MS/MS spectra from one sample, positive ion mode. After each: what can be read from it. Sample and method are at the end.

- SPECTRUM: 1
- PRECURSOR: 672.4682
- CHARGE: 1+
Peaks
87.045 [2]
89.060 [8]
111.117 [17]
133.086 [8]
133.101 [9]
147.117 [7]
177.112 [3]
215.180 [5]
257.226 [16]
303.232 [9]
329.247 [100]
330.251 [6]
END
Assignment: Best ion formula, uncertain: C36H66NO10+. tR 3163 s.
Fragment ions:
  111.117: C8H15+
  133.101: C10H13+
  147.117: C11H15+
  215.180: C16H23+
  257.226: C19H29+
  303.232: C20H31O2+
  329.247: C22H33O2+

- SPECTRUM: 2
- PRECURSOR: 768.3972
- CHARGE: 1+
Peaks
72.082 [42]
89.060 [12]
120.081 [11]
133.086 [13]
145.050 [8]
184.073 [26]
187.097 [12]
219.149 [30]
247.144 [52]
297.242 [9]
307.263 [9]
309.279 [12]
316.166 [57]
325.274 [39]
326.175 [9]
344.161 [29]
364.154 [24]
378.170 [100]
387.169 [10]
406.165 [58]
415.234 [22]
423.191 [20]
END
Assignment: Low-mass fragments fit 120.081 C8H10N+, 89.060 C4H9O2+, 72.082 C4H10N+. No confident formula. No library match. tR 3165 s.

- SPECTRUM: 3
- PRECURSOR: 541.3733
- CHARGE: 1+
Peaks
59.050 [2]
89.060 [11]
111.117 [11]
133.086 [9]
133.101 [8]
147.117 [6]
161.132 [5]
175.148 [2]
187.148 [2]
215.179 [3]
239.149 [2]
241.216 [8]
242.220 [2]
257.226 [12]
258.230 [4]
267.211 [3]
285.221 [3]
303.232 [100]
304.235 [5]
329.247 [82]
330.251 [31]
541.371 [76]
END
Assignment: Low-mass fragments fit 161.132 C12H17+, 147.117 C11H15+, 133.101 C10H13+, 111.117 C8H15+, 89.060 C4H9O2+. No confident formula. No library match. tR 3166 s.

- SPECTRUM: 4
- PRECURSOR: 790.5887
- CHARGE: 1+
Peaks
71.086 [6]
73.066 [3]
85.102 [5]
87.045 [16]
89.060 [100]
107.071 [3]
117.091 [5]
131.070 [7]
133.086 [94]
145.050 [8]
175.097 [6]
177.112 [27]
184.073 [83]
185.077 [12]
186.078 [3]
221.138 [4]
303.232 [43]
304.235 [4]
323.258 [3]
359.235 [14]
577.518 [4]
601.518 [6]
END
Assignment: Low-mass fragments fit 89.060 C4H9O2+, 87.045 C4H7O2+, 85.102 C6H13+, 71.086 C5H11+. Often a marker: 89.060 (polyethylene glycol unit); isomers are possible. No confident formula. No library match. tR 3167 s.

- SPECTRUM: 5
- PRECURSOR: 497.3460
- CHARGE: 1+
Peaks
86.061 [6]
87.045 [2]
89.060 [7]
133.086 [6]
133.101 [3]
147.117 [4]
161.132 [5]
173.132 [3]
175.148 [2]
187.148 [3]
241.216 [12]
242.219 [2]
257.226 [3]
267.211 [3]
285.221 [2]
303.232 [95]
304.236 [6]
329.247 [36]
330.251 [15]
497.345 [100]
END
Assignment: Ion C26H50NaO7+, likely [M+Na]+ of C26H50O7; structure open. Another ion of the same compound would help confirm this. tR 3170 s.
Fragment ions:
  161.132: C12H17+
  241.216: C15H29O2+
  303.232: C18H32NaO2+ (C8H18O5 lost)
  497.345: precursor

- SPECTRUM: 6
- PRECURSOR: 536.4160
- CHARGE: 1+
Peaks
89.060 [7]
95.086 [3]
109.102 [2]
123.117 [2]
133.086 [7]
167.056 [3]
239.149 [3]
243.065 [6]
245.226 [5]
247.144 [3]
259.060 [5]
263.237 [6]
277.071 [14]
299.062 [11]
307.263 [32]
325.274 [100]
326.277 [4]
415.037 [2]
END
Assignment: Ion C28H58NO8+, likely [M+NH4]+ of C28H54O8; structure open. Some main peaks are unassigned, so the spectrum may be mixed. tR 3172 s.

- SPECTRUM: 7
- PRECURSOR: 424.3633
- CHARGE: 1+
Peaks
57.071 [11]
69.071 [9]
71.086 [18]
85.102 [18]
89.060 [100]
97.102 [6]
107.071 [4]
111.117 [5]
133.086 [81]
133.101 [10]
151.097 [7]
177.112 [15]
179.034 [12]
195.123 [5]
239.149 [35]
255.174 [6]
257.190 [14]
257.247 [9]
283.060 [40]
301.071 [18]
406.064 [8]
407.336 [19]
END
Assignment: [M+NH4]+ of C22H46O6; probably Laureth-5, CCCCCCCCCCCCOCCOCCOCCOCCOCCO or a near isomer. tR 3173 s.
Fragment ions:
  57.071: C4H9+
  69.071: C5H9+
  71.086: C5H11+
  85.102: C6H13+
  97.102: C7H13+
  107.071: C4H11O3+
  111.117: C8H15+
  133.101: C10H13+
  151.097: C6H15O4+
  195.123: C8H19O5+
  239.149: C10H23O6+ (C12H27N lost)
  407.336: C22H47O6+ (NH3 lost)
Possible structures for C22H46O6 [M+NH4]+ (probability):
  78% Laureth-5, CCCCCCCCCCCCOCCOCCOCCOCCOCCO
  22% not listed

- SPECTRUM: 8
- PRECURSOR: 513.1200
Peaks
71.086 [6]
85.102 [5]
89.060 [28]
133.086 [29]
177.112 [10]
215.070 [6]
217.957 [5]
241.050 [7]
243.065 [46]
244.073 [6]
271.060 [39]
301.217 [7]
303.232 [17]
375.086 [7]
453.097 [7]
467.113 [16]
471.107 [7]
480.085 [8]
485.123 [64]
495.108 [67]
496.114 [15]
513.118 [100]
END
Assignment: Best ion formula, uncertain: C29H21O9+. tR 3174 s.
Fragment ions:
  215.070: C13H11O3+
  241.050: C14H9O4+
  243.065: C14H11O4+
  271.060: C15H11O5+
  375.086: C22H15O6+ (C7H6O3 lost)
  453.097: C27H17O7+ (C2H4O2 lost)
  467.113: C28H19O7+ (CH2O2 lost)
  471.107: C27H19O8+ (C2H2O lost)
  480.085: C28H16O8+•
  485.123: C28H21O8+ (CO lost)
  495.108: C29H19O8+ (H2O lost)
  513.118: precursor

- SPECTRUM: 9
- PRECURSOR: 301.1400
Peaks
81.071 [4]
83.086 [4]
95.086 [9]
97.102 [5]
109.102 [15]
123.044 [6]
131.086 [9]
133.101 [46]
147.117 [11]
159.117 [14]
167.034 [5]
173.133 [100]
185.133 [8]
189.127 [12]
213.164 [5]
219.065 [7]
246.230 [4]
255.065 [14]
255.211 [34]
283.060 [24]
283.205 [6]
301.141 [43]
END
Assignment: Best ion formula, uncertain: C13H21N2O6+. The call may need more than this one scan. Some main peaks are unassigned, so the spectrum may be mixed. tR 3175 s.

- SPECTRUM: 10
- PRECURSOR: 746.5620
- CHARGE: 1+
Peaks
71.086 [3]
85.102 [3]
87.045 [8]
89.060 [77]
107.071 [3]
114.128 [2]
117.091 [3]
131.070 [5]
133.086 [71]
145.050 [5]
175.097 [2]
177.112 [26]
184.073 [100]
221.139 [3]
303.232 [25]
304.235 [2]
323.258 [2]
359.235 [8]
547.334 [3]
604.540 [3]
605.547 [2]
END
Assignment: Low-mass fragments fit 89.060 C4H9O2+, 87.045 C4H7O2+. Often a marker: 89.060 (polyethylene glycol unit); isomers are possible. No confident formula. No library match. tR 3181 s.

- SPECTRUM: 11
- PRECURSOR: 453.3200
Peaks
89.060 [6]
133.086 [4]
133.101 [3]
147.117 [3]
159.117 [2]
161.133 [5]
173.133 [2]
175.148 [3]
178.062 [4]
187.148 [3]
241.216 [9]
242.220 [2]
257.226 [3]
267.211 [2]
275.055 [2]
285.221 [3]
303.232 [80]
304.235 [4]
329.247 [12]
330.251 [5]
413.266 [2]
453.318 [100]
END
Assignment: Low-mass fragments fit 161.133 C12H17+, 89.060 C4H9O2+. No confident formula. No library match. tR 3181 s.

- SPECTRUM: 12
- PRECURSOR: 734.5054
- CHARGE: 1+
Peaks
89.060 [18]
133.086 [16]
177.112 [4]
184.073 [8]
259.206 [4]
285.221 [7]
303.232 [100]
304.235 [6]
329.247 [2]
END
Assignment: Best ion formula, uncertain: C36H73NNaO12+. Another ion of the same compound would help confirm this. tR 3183 s.
Fragment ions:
  89.060: C4H9O2+
  133.086: C6H13O3+
  177.112: C8H17O4+

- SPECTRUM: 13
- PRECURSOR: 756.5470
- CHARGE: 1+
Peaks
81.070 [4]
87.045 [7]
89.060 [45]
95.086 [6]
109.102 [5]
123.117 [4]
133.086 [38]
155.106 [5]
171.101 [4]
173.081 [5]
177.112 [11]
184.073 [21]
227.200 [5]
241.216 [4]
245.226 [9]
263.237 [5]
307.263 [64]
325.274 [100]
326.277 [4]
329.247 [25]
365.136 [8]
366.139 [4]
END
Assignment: Candidate ion formulas, none certain: C38H78NO13+ 0.51. Under C38H78NO13+: assigned ions: 329.247 C22H33O2+, 325.274 C20H37O3+, 307.263 C20H35O2+, 263.237 C18H31O+, 245.226 C18H29+, 227.200 C14H27O2+, 177.112 C8H17O4+, 173.081 C8H13O4+, 155.106 C9H15O2+, 133.086 C6H13O3+, 109.102 C8H13+, 95.086 C7H11+, 89.060 C4H9O2+, 87.045 C4H7O2+. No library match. tR 3184 s.

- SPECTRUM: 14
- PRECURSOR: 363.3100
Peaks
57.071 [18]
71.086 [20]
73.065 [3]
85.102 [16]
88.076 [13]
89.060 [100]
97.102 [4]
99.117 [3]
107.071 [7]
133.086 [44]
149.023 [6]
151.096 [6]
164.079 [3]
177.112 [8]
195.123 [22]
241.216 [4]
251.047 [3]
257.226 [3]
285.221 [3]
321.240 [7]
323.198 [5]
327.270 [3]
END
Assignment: [M+H]+ of C20H42O5; probably 3,6,9,12-Tetraoxatetracosan-1-ol, CCCCCCCCCCCCOCCOCCOCCOCCO or a near isomer. Likely class: Organooxygen compounds. tR 3185 s.
Fragment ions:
  57.071: C4H9+
  71.086: C5H11+
  85.102: C6H13+
  97.102: C7H13+
  107.071: C4H11O3+
  151.096: C6H15O4+
  195.123: C8H19O5+ (C12H24 lost)
Possible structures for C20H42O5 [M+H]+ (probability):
  86% 3,6,9,12-Tetraoxatetracosan-1-ol, CCCCCCCCCCCCOCCOCCOCCOCCO
  14% not listed

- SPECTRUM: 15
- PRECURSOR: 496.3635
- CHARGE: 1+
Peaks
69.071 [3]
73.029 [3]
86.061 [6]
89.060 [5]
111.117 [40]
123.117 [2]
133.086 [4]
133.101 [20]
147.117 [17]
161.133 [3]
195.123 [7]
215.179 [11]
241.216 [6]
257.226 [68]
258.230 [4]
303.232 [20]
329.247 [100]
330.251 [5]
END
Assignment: Ion C28H50NO6+, likely [M+NH4]+ of C28H46O6; structure open. Likely class: Prenol lipids. tR 3187 s.
Fragment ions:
  111.117: C8H15+
  133.101: C10H13+
  147.117: C11H15+
  195.123: C8H19O5+
  215.179: C16H23+
  241.216: C15H29O2+
  257.226: C19H29+
  303.232: C20H31O2+ (C8H19NO4 lost)

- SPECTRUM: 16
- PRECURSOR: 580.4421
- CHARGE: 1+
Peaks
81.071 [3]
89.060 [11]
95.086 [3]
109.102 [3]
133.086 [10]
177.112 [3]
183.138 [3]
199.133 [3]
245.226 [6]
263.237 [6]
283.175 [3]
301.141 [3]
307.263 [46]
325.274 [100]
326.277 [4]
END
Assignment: Ion C30H62NO9+, likely [M+NH4]+ of C30H58O9; structure open. Some main peaks are unassigned, so the spectrum may be mixed. tR 3188 s.

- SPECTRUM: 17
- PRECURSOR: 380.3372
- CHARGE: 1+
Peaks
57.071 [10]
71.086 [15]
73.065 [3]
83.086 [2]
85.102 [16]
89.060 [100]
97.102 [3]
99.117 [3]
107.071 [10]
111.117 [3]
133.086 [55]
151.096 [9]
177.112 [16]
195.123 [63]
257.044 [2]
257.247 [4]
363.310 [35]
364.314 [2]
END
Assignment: [M+NH4]+ of C20H42O5; probably 3,6,9,12-Tetraoxatetracosan-1-ol, CCCCCCCCCCCCOCCOCCOCCOCCO or a near isomer. Likely class: Organooxygen compounds. tR 3188 s.
Fragment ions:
  57.071: C4H9+
  71.086: C5H11+
  85.102: C6H13+
  107.071: C4H11O3+
  151.096: C6H15O4+
  195.123: C8H19O5+ (C12H27N lost)
  363.310: C20H43O5+ (NH3 lost)
Possible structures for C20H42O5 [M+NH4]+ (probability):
  82% 3,6,9,12-Tetraoxatetracosan-1-ol, CCCCCCCCCCCCOCCOCCOCCOCCO
  6% 2-[2-[2-[2-(3-methylundecoxy)ethoxy]ethoxy]ethoxy]ethanol, CCCCCCCCC(C)CCOCCOCCOCCOCCO
  12% not listed

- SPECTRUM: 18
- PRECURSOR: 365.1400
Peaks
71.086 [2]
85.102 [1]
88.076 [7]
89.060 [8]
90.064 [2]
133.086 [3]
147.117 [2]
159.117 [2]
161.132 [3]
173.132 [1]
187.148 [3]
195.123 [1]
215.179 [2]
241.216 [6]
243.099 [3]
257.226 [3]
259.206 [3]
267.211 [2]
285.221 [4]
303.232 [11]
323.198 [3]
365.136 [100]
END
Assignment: Low-mass fragments fit 173.132 C13H17+, 161.132 C12H17+, 159.117 C12H15+, 147.117 C11H15+, 89.060 C4H9O2+, 88.076 C4H10NO+, 85.102 C6H13+, 71.086 C5H11+. Often a marker: 89.060 (polyethylene glycol unit); isomers are possible. No confident formula. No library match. tR 3189 s.

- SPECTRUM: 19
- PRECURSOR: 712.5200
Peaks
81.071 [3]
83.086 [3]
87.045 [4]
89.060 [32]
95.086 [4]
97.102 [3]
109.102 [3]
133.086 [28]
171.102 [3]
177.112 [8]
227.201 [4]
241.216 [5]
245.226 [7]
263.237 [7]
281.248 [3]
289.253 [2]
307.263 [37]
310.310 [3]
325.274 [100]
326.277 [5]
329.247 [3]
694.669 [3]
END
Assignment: Ion C36H74NO12+, likely [M+NH4]+ of C36H70O12; structure open. tR 3190 s.
Fragment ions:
  89.060: C4H9O2+
  133.086: C6H13O3+
  177.112: C8H17O4+
  227.201: C14H27O2+
  241.216: C15H29O2+
  245.226: C18H29+
  263.237: C18H31O+
  307.263: C20H35O2+
  325.274: C20H37O3+

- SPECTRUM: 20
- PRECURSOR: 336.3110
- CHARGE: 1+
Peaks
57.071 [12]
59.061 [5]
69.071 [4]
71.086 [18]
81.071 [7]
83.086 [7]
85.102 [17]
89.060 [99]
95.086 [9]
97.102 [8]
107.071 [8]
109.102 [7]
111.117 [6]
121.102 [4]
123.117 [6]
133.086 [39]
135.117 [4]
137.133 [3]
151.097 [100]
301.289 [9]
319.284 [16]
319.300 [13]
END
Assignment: [M+NH4]+ of C18H38O4; probably Triethylene Glycol Monododecyl Ether, CCCCCCCCCCCCOCCOCCOCCO or a near isomer. Likely class: Organooxygen compounds. tR 3197 s.
Fragment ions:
  57.071: C4H9+
  69.071: C5H9+
  71.086: C5H11+
  81.071: C6H9+
  83.086: C6H11+
  85.102: C6H13+
  95.086: C7H11+
  97.102: C7H13+
  107.071: C4H11O3+
  109.102: C8H13+
  111.117: C8H15+
  121.102: C9H13+
  123.117: C9H15+
  135.117: C10H15+
  151.097: C6H15O4+ (C12H27N lost)
  319.284: C18H39O4+ (NH3 lost)
Possible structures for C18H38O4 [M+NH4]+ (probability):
  77% Triethylene Glycol Monododecyl Ether, CCCCCCCCCCCCOCCOCCOCCO
  3% 2-[2-[2-(10-methylundecoxy)ethoxy]ethoxy]ethanol, CC(C)CCCCCCCCCOCCOCCOCCO
  20% not listed

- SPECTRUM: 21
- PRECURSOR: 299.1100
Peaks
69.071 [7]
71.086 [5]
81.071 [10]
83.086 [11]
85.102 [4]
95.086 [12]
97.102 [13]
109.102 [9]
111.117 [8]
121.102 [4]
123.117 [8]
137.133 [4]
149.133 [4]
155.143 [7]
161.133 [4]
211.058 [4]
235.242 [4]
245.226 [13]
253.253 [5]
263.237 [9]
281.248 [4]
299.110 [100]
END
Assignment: Best ion formula, uncertain: C12H20NaO7+. tR 3197 s.
Fragment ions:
  69.071: C5H9+
  71.086: C5H11+
  81.071: C6H9+
  83.086: C6H11+
  85.102: C6H13+
  95.086: C7H11+
  97.102: C7H13+
  109.102: C8H13+ (C4H7NaO7 lost)
  111.117: C8H15+ (C4H5NaO7 lost)
  121.102: C9H13+ (C3H7NaO7 lost)
  123.117: C9H15+ (C3H5NaO7 lost)
  137.133: C10H17+ (C2H3NaO7 lost)
  211.058: C8H12NaO5+ (C4H8O2 lost)
  299.110: precursor

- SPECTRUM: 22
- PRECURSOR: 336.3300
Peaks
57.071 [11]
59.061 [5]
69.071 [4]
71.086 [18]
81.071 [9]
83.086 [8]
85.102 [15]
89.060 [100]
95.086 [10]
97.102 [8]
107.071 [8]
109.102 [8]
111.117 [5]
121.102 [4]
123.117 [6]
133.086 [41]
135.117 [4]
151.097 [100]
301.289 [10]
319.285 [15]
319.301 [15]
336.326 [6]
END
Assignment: Low-mass fragments fit 123.117 C9H15+, 111.117 C8H15+, 109.102 C8H13+, 107.071 C4H11O3+, 97.102 C7H13+, 95.086 C7H11+, 89.060 C4H9O2+, 85.102 C6H13+, 83.086 C6H11+, 81.071 C6H9+, 71.086 C5H11+, 57.071 C4H9+. Often a marker: 89.060 (polyethylene glycol unit); isomers are possible. No confident formula. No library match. tR 3199 s.

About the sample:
Organism: Aspergillus nidulans
Instrument: Q Exactive
Preparation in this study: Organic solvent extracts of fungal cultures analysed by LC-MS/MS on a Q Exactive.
Strain: FGSC A4
Genotype: rpdA knockdown
Extract: organic solvent extract
Data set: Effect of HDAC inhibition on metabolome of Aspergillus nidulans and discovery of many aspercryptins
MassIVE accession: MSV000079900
